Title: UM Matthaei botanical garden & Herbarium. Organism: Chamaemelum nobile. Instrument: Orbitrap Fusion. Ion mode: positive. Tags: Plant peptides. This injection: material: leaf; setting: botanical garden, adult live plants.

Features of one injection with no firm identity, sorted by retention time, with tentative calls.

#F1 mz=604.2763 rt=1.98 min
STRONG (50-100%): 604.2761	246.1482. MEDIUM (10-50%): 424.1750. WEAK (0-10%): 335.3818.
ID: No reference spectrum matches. Tentative formulas, best first: C31H42NO11+ (score 0.35, explains 63%); C32H46NO6S2+ (score 0.09, explains 63%).

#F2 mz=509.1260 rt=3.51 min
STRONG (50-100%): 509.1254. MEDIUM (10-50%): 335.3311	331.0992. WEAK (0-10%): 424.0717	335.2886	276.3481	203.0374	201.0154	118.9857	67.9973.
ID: Best ion formula, uncertain: C21H26NaO13+.

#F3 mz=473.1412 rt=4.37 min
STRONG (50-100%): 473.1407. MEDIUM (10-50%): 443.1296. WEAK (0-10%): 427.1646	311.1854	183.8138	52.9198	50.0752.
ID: Best ion formula, uncertain: C22H26NaO10+. Another ion of the same compound would help confirm this.

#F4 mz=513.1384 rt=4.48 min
STRONG (50-100%): 323.0906 [C19H15O5+]. MEDIUM (10-50%): 340.0933 [C19H16O6+•]	297.1116 [C18H17O4+]	109.0286 [C6H5O2+]. WEAK (0-10%): 513.1385 [precursor]	449.1227 [C25H21O8+ loss of CH2O2 + H2O]	341.1002	265.0845.
ID: Best ion formula, uncertain: C26H25O11+. Confidence 0.51.

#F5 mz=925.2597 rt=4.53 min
STRONG (50-100%): 617.1489. MEDIUM (10-50%): 779.1954	455.0956	287.0540. WEAK (0-10%): 437.0865	170.0569	85.0289 [C4H5O2+]	71.0498 [C4H7O+].
ID: Best ion formula, uncertain: C39H50NaO24+. Another ion of the same compound would help confirm this. Confidence 0.71.

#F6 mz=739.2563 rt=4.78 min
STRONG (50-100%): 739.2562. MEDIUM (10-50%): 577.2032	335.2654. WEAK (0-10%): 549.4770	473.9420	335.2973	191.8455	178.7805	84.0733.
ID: Composition C36H44NaO15+; not identified further. Another ion of the same compound would help confirm this.

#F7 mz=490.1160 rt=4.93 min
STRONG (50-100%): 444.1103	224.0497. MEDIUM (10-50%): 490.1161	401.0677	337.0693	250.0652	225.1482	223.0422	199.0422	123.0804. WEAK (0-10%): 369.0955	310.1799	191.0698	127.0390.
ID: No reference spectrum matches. Tentative formulas, best first: C23H24NO9S+ (score 0.63, explains 94%). If right, neutral C23H23NO9S, [M+H]+. Assuming C23H24NO9S+: fragments: 444.1103 C22H22NO7S+, 401.0677 C20H17O7S+, 369.0955 C20H17O7+, 337.0693 C19H13O6+, 310.1799 C20H24NO2+, 223.0422 C11H11O3S+, 199.0422 C9H11O3S+, 191.0698 C11H11O3+, 127.0390 C6H7O3+, 123.0804 C8H11O+. Neutral losses: CH2O2 to 444.1103.

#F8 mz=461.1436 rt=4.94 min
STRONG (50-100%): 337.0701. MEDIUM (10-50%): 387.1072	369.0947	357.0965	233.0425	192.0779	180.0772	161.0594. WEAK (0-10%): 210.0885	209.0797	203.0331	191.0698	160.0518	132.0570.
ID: Ion C23H25O10+, likely [M+H]+ of C23H24O10; structure open.

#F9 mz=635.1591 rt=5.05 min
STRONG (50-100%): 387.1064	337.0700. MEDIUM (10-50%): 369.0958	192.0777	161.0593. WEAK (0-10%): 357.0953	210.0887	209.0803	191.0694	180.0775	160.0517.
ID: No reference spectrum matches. Tentative formulas, best first: C27H32NaO16+ (score 0.39, explains 92%).

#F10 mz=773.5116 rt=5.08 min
STRONG (50-100%): 773.5117 [precursor]. MEDIUM (10-50%): 525.3011	456.2833 [C21H38N5O6+]	438.2700	428.2873	357.2128	339.2024	325.1859	270.1800 [C11H22N6O2+•]	157.0969 [C7H13N2O2+]. WEAK (0-10%): 226.1183 [C10H16N3O3+]	185.1284 [C9H17N2O2+]	118.1228 [C6H16NO+]	86.0969 [C5H12N+].
ID: Tentatively CCC(C)C(NC(=O)C(C)NC(=O)CCCN)C(=O)NC(CO)C(=O)NC(C(=O)NC(CO)C(=O)NC(CC(C)C)C(=O)NC(CO)CC(C)C)C(C)C or a related isomer (C36H68N8O10, [M+H]+). Class: Polypeptides. Confidence 0.51.

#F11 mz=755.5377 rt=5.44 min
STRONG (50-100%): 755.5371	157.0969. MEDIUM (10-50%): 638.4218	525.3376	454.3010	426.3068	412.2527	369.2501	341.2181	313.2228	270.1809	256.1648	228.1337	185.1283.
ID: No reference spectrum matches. No formula scored well.

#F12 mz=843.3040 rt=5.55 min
STRONG (50-100%): 843.3019 [precursor]. MEDIUM (10-50%): 681.2516 [C34H42NaO13+]	454.1588	381.1163 [C16H22NaO9+]	205.0474 [C9H10NaO4+]. WEAK (0-10%): 775.3625	580.5630	229.0962	179.1216	155.0477 [C9H8NaO+].
ID: Ion C40H52NaO18+, likely [M+Na]+ of C40H52O18; structure open. Another ion of the same compound would help confirm this. Confidence 0.75.

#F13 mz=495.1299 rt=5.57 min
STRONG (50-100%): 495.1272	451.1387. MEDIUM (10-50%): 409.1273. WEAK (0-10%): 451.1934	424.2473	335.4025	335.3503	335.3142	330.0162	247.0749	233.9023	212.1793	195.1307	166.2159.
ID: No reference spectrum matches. Tentative formulas, best first: C26H23O10+ (score 0.38, explains 49%). Neutral losses: CO2 to 451.1387.

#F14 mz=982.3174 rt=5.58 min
STRONG (50-100%): 217.0854 [C13H13O3+]	101.0599 [C5H9O2+]. MEDIUM (10-50%): 349.1123 [C14H21O10+]	235.0965 [C13H15O4+]	231.0492 [C9H11O7+]	209.0808 [C11H13O4+]	145.0492 [C6H9O4+]	143.0701 [C7H11O3+]	137.0594 [C8H9O2+]	127.0389 [C6H7O3+]	109.0285 [C6H5O2+]	105.0185 [C3H5O4+]	97.0286 [C5H5O2+]	85.0288 [C4H5O2+].
ID: Best ion formula, uncertain: C44H56NO24+. Another ion of the same compound would help confirm this. Confidence 0.65.

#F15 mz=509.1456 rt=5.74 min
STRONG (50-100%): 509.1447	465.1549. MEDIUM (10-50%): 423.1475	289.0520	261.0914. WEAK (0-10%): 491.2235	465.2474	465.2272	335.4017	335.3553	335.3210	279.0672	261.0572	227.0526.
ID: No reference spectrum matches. Tentative formulas, best first: C22H32NaO8P2+ (score 0.56, explains 64%). If right, neutral C22H32O8P2, [M+Na]+. Assuming C22H32NaO8P2+: main product ions: 465.1549 C21H32NaO6P2+, 261.0914 C18H13O2+. Neutral losses: CO2 to 465.1549, C3H2O3 to 423.1475.

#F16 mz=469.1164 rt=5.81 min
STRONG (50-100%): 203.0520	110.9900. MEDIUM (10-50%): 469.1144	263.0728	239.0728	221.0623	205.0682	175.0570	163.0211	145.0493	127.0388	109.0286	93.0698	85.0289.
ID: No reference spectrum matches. Tentative formulas, best first: C21H25O10S+ (score 0.87, explains 96%). Assuming C21H25O10S+: peaks explained: 263.0728 C14H15O3S+, 239.0728 C12H15O3S+, 221.0623 C12H13O2S+, 205.0682 C12H13OS+, 203.0520 C12H11OS+, 175.0570 C11H11S+, 163.0211 C9H7OS+, 145.0493 C6H9O4+, 127.0388 C6H7O3+, 110.9900 C5H3OS+, 109.0286 C6H5O2+, 93.0698 C7H9+, 85.0289 C4H5O2+.

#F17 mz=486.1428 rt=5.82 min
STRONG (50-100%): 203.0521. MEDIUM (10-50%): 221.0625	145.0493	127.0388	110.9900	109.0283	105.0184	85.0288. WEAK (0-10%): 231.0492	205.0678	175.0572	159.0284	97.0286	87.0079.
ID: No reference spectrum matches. Tentative formulas, best first: C21H28NO10S+ (score 0.80, explains 97%). Assuming C21H28NO10S+: fragments: 231.0492 C9H11O7+, 221.0625 C12H13O2S+, 205.0678 C12H13OS+, 203.0521 C12H11OS+, 175.0572 C11H11S+, 159.0284 C6H7O5+, 145.0493 C6H9O4+, 127.0388 C6H7O3+, 110.9900 C5H3OS+, 109.0283 C6H5O2+, 105.0184 C3H5O4+, 97.0286 C5H5O2+, 87.0079 C3H3O3+, 85.0288 C4H5O2+.

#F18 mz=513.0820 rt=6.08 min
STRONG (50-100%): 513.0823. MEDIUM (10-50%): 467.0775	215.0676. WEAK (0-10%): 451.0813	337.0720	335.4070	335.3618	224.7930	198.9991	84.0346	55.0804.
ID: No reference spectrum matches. Tentative formulas, best first: C16H21N2O17+ (score 0.48, explains 62%); C22H23Cl2N2O8+ (score 0.13, explains 62%). Neutral losses: CH2O2 to 467.0775.

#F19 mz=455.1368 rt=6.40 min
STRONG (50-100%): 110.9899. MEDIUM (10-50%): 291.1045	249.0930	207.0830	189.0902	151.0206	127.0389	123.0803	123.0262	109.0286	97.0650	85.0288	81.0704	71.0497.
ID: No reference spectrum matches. No formula scored well. By mass alone: 109.0286 C6H5O2+, 97.0650 C6H9O+, 85.0288 C4H5O2+, 81.0704 C6H9+, 71.0497 C4H7O+.

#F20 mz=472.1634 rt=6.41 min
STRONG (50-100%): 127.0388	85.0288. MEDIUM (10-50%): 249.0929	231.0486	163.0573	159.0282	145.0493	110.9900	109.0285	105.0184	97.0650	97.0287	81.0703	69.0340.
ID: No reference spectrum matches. No formula scored well. By mass alone: 109.0285 C6H5O2+, 105.0184 C3H5O4+, 97.0650 C6H9O+, 97.0287 C5H5O2+, 85.0288 C4H5O2+, 81.0703 C6H9+, 69.0340 C4H5O+.

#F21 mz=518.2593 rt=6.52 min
STRONG (50-100%): 201.1633 [C15H21+]. MEDIUM (10-50%): 203.1794 [C15H23+]. WEAK (0-10%): 465.5205	335.4054	145.1006 [C11H13+]	127.0390 [C6H7O3+]	123.1168 [C9H15+]	119.0855 [C9H11+]	85.0287 [C4H5O2+].
ID: Ion C24H40NO11+, likely [M+NH4]+ of C24H36O11; structure open. This scan alone may not settle the call. Confidence 0.87.

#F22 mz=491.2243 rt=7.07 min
STRONG (50-100%): 491.2242 [precursor]. MEDIUM (10-50%): 447.2346 [C23H36NaO7+ loss of CO2]	289.0526 [C9H14NaO9+]. WEAK (0-10%): 405.2242 [C21H34NaO6+ loss of C3H2O3]	335.4119	335.3742	271.0414 [C9H12NaO8+]	255.9806	245.0624 [C8H14NaO7+]	227.0520 [C8H12NaO6+]	129.9895	123.1165 [C9H15+]	119.0848 [C9H11+]	82.9083.
ID: Best ion formula, uncertain: C24H36NaO9+. Class: Prenol lipids. Confidence 0.57.
